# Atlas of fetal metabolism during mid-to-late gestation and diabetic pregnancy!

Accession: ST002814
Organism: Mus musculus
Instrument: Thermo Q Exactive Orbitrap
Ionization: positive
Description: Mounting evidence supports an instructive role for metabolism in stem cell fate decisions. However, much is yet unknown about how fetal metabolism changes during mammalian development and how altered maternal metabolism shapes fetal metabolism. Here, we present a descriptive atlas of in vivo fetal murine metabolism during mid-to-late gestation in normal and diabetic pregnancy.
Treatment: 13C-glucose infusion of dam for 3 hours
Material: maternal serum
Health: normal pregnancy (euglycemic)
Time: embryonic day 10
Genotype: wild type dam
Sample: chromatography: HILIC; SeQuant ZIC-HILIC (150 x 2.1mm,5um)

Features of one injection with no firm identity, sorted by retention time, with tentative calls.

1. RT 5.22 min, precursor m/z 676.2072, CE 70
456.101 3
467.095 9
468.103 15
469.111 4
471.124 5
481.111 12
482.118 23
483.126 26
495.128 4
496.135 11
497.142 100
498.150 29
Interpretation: Ranked ion formulas (unconfirmed): C39H35NO8P+ (100% of fragment height).

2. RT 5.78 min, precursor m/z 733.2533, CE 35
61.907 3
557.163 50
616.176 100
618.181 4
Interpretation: Ranked ion formulas (unconfirmed): C43H42O9P+ (93% of fragment height).

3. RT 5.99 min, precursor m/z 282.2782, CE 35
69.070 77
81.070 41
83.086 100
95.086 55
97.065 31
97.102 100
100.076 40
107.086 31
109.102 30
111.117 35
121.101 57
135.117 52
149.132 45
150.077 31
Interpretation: A weak lead: FA 18:1 amide, C18H35NO, [M+H]+.

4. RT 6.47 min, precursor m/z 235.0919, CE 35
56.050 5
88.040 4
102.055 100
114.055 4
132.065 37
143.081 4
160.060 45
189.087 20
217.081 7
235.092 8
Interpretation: Neutral losses: CH2O2 to 189.087, C2H5NO2 to 160.060. [M+H]+ of C8H14N2O6, probably Ethylenediaminetriacetic acid, O=C(O)CNCCN(CC(=O)O)CC(=O)O.
Structure candidates for C8H14N2O6 [M+H]+, most likely first: Ethylenediaminetriacetic acid, O=C(O)CNCCN(CC(=O)O)CC(=O)O 71%; none of these 29%

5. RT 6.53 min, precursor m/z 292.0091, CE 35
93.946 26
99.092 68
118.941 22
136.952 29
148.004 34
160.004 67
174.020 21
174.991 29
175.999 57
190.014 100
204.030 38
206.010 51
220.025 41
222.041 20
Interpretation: Neutral losses: C3H2O3 to 206.010.

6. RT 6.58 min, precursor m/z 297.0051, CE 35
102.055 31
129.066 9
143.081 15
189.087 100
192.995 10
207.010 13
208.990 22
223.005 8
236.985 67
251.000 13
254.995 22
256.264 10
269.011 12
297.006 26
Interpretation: Neutral losses: CO to 269.011, C2H2O to 254.995, CH2O2 to 251.000, C2H4O2 to 236.985.

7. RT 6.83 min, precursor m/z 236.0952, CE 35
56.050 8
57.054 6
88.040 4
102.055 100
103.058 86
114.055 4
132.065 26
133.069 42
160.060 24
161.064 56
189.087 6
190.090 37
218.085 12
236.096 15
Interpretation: Neutral losses: H2O to 218.085, CH2O2 to 190.090, C2H5NO2 to 161.064. C9H18NO4S+; most likely C9H17NO4S as [M+H]+. No structure assigned.

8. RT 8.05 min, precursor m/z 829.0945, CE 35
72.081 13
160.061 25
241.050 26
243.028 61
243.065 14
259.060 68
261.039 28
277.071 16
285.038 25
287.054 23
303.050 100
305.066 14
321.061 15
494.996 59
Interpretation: Fragments with one fitting formula: 72.081 C4H10N+.

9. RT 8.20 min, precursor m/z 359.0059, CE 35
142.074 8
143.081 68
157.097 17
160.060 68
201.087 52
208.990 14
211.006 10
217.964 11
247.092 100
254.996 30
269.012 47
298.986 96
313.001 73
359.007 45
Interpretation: Neutral losses: CH2O2 to 313.001, C2H4O2 to 298.986. Fragments with one fitting formula: 143.081 C6H11N2O2+.

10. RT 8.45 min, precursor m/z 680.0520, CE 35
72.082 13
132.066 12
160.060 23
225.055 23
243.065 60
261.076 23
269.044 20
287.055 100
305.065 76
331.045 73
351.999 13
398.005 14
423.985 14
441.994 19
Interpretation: Fragments with one fitting formula: 132.066 C5H10NO3+, 72.082 C4H10N+. Ranked ion formulas (unconfirmed): C30H18NO18+ (100% of fragment height).

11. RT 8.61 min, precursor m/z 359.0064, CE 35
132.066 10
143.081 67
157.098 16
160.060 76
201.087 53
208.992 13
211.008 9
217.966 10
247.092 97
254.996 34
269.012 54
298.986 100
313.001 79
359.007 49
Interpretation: Neutral losses: CH2O2 to 313.001, C2H4O2 to 298.986. Fragments with one fitting formula: 132.066 C5H10NO3+.

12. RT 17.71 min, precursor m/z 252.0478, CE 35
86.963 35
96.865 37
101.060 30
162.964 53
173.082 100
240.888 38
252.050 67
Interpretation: Reads as inorganic or metal-containing ion.
